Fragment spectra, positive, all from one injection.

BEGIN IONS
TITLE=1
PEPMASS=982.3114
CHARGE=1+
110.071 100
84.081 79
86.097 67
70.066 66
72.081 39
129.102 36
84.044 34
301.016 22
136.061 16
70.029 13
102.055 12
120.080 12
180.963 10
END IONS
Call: Fragments with one fitting formula: 110.071 C5H8N3+, 102.055 C4H8NO2+, 86.097 C5H12N+, 84.081 C5H10N+, 84.044 C4H6NO+, 72.081 C4H10N+, 70.066 C4H8N+, 70.029 C3H4NO+. No confident formula. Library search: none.

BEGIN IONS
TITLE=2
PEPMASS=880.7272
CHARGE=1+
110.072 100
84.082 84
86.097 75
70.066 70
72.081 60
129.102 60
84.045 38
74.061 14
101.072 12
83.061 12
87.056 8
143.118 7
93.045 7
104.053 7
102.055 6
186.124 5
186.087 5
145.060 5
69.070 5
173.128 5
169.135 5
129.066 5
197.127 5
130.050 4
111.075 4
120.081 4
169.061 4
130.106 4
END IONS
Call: Fragments with one fitting formula: 143.118 C7H15N2O+, 102.055 C4H8NO2+, 101.072 C4H9N2O+, 93.045 C5H5N2+, 87.056 C3H7N2O+, 86.097 C5H12N+, 83.061 C4H7N2+, 74.061 C3H8NO+, 72.081 C4H10N+, 70.066 C4H8N+. No confident formula. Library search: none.

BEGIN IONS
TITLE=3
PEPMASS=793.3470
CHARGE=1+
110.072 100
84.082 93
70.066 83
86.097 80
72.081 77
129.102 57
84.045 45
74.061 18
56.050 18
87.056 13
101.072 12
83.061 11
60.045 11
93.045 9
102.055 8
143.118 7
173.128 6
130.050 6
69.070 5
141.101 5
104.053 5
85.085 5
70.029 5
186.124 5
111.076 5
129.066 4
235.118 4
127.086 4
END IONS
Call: Fragments with one fitting formula: 143.118 C7H15N2O+, 130.050 C5H8NO3+, 102.055 C4H8NO2+, 101.072 C4H9N2O+, 93.045 C5H5N2+, 87.056 C3H7N2O+, 86.097 C5H12N+, 84.045 C4H6NO+, 83.061 C4H7N2+, 74.061 C3H8NO+, 72.081 C4H10N+, 70.066 C4H8N+, 70.029 C3H4NO+, 69.070 C5H9+, 60.045 C2H6NO+. No confident formula. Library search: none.

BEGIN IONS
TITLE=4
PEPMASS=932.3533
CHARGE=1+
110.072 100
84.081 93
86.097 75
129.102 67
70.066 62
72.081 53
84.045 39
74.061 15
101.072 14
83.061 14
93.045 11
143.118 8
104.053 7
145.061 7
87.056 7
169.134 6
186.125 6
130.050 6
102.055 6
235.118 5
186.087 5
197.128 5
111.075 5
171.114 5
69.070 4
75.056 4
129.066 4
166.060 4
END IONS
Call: Fragments with one fitting formula: 169.134 C9H17N2O+, 145.061 C5H9N2O3+, 143.118 C7H15N2O+, 130.050 C5H8NO3+, 102.055 C4H8NO2+, 101.072 C4H9N2O+, 93.045 C5H5N2+, 87.056 C3H7N2O+, 86.097 C5H12N+, 84.081 C5H10N+, 84.045 C4H6NO+, 83.061 C4H7N2+, 74.061 C3H8NO+, 72.081 C4H10N+, 70.066 C4H8N+. No confident formula. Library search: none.

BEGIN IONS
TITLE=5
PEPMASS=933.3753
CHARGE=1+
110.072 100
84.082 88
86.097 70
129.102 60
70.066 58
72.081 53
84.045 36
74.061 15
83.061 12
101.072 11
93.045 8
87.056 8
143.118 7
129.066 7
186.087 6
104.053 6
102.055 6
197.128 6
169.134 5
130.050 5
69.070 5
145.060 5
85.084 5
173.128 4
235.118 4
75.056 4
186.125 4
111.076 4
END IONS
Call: Fragments with one fitting formula: 169.134 C9H17N2O+, 143.118 C7H15N2O+, 130.050 C5H8NO3+, 129.066 C5H9N2O2+, 102.055 C4H8NO2+, 101.072 C4H9N2O+, 93.045 C5H5N2+, 87.056 C3H7N2O+, 86.097 C5H12N+, 84.045 C4H6NO+, 83.061 C4H7N2+, 74.061 C3H8NO+, 72.081 C4H10N+, 70.066 C4H8N+. No confident formula. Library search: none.

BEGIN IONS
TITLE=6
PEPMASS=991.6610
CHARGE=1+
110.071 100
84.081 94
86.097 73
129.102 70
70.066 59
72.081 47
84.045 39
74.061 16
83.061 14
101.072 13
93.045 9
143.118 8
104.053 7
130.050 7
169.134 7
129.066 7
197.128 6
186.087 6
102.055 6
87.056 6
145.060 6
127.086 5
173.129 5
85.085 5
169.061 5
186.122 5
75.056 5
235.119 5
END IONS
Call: Fragments with one fitting formula: 173.129 C8H17N2O2+, 169.134 C9H17N2O+, 169.061 C7H9N2O3+, 145.060 C5H9N2O3+, 143.118 C7H15N2O+, 130.050 C5H8NO3+, 129.066 C5H9N2O2+, 110.071 C5H8N3+, 102.055 C4H8NO2+, 101.072 C4H9N2O+, 93.045 C5H5N2+, 86.097 C5H12N+, 84.081 C5H10N+, 84.045 C4H6NO+, 83.061 C4H7N2+, 75.056 C2H7N2O+, 74.061 C3H8NO+, 72.081 C4H10N+, 70.066 C4H8N+. No confident formula. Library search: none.

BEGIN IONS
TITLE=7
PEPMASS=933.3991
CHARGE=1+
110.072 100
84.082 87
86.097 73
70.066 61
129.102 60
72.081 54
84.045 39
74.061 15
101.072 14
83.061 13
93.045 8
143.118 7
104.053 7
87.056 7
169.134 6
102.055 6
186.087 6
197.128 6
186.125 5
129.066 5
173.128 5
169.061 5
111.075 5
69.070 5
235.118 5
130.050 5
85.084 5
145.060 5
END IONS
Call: Fragments with one fitting formula: 169.134 C9H17N2O+, 169.061 C7H9N2O3+, 143.118 C7H15N2O+, 129.066 C5H9N2O2+, 102.055 C4H8NO2+, 101.072 C4H9N2O+, 93.045 C5H5N2+, 87.056 C3H7N2O+, 86.097 C5H12N+, 83.061 C4H7N2+, 74.061 C3H8NO+, 72.081 C4H10N+, 70.066 C4H8N+. No confident formula. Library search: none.

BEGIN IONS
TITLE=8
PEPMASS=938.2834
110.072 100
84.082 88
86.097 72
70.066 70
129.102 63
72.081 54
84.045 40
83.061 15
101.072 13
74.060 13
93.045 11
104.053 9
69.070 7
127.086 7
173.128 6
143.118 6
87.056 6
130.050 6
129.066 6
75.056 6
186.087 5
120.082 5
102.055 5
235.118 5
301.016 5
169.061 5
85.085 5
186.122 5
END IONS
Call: Fragments with one fitting formula: 169.061 C7H9N2O3+, 143.118 C7H15N2O+, 130.050 C5H8NO3+, 129.066 C5H9N2O2+, 102.055 C4H8NO2+, 101.072 C4H9N2O+, 93.045 C5H5N2+, 87.056 C3H7N2O+, 86.097 C5H12N+, 84.045 C4H6NO+, 83.061 C4H7N2+, 75.056 C2H7N2O+, 74.060 C3H8NO+, 72.081 C4H10N+, 70.066 C4H8N+, 69.070 C5H9+. No confident formula. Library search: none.

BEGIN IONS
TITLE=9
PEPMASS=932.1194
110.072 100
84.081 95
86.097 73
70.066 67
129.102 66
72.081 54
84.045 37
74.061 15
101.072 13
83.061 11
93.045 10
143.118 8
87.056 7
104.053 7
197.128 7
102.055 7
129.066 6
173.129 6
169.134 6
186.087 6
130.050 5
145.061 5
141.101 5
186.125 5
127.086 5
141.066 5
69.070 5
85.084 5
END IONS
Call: Fragments with one fitting formula: 173.129 C8H17N2O2+, 169.134 C9H17N2O+, 145.061 C5H9N2O3+, 143.118 C7H15N2O+, 130.050 C5H8NO3+, 129.066 C5H9N2O2+, 102.055 C4H8NO2+, 101.072 C4H9N2O+, 93.045 C5H5N2+, 87.056 C3H7N2O+, 86.097 C5H12N+, 84.081 C5H10N+, 84.045 C4H6NO+, 83.061 C4H7N2+, 74.061 C3H8NO+, 72.081 C4H10N+, 70.066 C4H8N+. No confident formula. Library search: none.

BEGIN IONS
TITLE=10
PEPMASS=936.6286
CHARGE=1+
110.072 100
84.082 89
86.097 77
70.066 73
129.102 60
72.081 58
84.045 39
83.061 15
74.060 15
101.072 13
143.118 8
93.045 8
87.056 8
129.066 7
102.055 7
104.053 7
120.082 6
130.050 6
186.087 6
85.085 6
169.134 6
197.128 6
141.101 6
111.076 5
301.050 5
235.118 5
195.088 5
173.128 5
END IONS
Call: Fragments with one fitting formula: 169.134 C9H17N2O+, 143.118 C7H15N2O+, 130.050 C5H8NO3+, 129.066 C5H9N2O2+, 102.055 C4H8NO2+, 101.072 C4H9N2O+, 93.045 C5H5N2+, 87.056 C3H7N2O+, 86.097 C5H12N+, 84.045 C4H6NO+, 83.061 C4H7N2+, 74.060 C3H8NO+, 72.081 C4H10N+, 70.066 C4H8N+. No confident formula. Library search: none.

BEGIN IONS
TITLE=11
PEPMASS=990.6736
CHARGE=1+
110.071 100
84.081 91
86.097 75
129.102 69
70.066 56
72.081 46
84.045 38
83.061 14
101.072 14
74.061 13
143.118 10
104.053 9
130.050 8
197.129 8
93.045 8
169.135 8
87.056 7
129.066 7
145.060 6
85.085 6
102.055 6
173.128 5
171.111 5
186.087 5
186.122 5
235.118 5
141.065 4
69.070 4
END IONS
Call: Fragments with one fitting formula: 145.060 C5H9N2O3+, 143.118 C7H15N2O+, 130.050 C5H8NO3+, 129.066 C5H9N2O2+, 110.071 C5H8N3+, 102.055 C4H8NO2+, 101.072 C4H9N2O+, 93.045 C5H5N2+, 87.056 C3H7N2O+, 86.097 C5H12N+, 84.081 C5H10N+, 84.045 C4H6NO+, 83.061 C4H7N2+, 74.061 C3H8NO+, 72.081 C4H10N+, 70.066 C4H8N+. No confident formula. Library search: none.

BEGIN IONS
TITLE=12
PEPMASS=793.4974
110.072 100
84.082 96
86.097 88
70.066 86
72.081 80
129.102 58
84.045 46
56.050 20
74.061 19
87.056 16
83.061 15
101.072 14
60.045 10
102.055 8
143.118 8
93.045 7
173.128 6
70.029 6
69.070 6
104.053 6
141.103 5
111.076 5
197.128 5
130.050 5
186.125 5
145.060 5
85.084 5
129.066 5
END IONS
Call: Fragments with one fitting formula: 143.118 C7H15N2O+, 130.050 C5H8NO3+, 102.055 C4H8NO2+, 101.072 C4H9N2O+, 93.045 C5H5N2+, 87.056 C3H7N2O+, 86.097 C5H12N+, 83.061 C4H7N2+, 74.061 C3H8NO+, 72.081 C4H10N+, 70.066 C4H8N+, 70.029 C3H4NO+, 69.070 C5H9+, 60.045 C2H6NO+, 56.050 C3H6N+. No confident formula. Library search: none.

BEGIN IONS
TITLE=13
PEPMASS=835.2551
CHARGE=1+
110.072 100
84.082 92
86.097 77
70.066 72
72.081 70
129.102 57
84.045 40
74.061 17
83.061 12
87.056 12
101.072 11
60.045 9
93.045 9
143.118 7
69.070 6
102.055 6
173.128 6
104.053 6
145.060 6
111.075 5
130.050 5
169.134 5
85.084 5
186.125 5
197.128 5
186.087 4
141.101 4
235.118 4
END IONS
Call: Fragments with one fitting formula: 145.060 C5H9N2O3+, 143.118 C7H15N2O+, 130.050 C5H8NO3+, 102.055 C4H8NO2+, 101.072 C4H9N2O+, 93.045 C5H5N2+, 87.056 C3H7N2O+, 86.097 C5H12N+, 84.045 C4H6NO+, 83.061 C4H7N2+, 74.061 C3H8NO+, 72.081 C4H10N+, 70.066 C4H8N+, 69.070 C5H9+, 60.045 C2H6NO+. No confident formula. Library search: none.

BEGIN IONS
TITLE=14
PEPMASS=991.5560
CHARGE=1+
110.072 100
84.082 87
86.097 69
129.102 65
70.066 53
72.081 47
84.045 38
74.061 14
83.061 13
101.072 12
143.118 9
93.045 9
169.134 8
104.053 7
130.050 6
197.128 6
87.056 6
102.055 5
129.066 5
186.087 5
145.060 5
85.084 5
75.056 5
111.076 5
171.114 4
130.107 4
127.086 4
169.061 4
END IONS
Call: Fragments with one fitting formula: 169.134 C9H17N2O+, 145.060 C5H9N2O3+, 143.118 C7H15N2O+, 130.050 C5H8NO3+, 129.066 C5H9N2O2+, 102.055 C4H8NO2+, 101.072 C4H9N2O+, 93.045 C5H5N2+, 87.056 C3H7N2O+, 86.097 C5H12N+, 84.045 C4H6NO+, 83.061 C4H7N2+, 74.061 C3H8NO+, 72.081 C4H10N+, 70.066 C4H8N+. No confident formula. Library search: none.

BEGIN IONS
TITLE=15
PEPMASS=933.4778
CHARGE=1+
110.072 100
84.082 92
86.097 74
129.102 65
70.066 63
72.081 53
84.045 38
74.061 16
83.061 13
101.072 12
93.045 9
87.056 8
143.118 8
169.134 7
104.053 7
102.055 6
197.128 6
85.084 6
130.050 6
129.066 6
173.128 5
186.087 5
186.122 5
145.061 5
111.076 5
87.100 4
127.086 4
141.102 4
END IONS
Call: Fragments with one fitting formula: 169.134 C9H17N2O+, 143.118 C7H15N2O+, 130.050 C5H8NO3+, 129.066 C5H9N2O2+, 102.055 C4H8NO2+, 101.072 C4H9N2O+, 93.045 C5H5N2+, 87.056 C3H7N2O+, 86.097 C5H12N+, 83.061 C4H7N2+, 74.061 C3H8NO+, 72.081 C4H10N+, 70.066 C4H8N+. No confident formula. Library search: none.

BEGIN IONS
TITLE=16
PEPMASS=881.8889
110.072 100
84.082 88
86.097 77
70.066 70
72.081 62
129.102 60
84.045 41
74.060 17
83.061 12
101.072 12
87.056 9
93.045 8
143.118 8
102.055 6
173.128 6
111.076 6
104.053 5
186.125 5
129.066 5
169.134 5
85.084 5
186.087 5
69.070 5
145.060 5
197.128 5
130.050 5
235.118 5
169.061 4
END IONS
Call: Fragments with one fitting formula: 169.134 C9H17N2O+, 145.060 C5H9N2O3+, 143.118 C7H15N2O+, 129.066 C5H9N2O2+, 102.055 C4H8NO2+, 101.072 C4H9N2O+, 93.045 C5H5N2+, 87.056 C3H7N2O+, 86.097 C5H12N+, 84.082 C5H10N+, 84.045 C4H6NO+, 83.061 C4H7N2+, 74.060 C3H8NO+, 72.081 C4H10N+, 70.066 C4H8N+, 69.070 C5H9+. No confident formula. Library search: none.

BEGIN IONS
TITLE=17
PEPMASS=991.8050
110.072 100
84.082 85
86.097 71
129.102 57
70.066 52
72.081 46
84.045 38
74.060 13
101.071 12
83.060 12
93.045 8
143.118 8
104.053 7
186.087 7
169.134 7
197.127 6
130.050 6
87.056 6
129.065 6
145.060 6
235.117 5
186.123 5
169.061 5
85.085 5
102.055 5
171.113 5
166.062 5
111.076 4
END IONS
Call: Fragments with one fitting formula: 145.060 C5H9N2O3+, 143.118 C7H15N2O+, 130.050 C5H8NO3+, 129.065 C5H9N2O2+, 101.071 C4H9N2O+, 93.045 C5H5N2+, 87.056 C3H7N2O+, 86.097 C5H12N+, 84.082 C5H10N+, 84.045 C4H6NO+, 83.060 C4H7N2+, 74.060 C3H8NO+, 72.081 C4H10N+, 70.066 C4H8N+. No confident formula. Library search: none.

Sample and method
Organism listed for the study: Rattus norvegicus
Instrument: Thermo Q Exactive HF-X Orbitrap
Method: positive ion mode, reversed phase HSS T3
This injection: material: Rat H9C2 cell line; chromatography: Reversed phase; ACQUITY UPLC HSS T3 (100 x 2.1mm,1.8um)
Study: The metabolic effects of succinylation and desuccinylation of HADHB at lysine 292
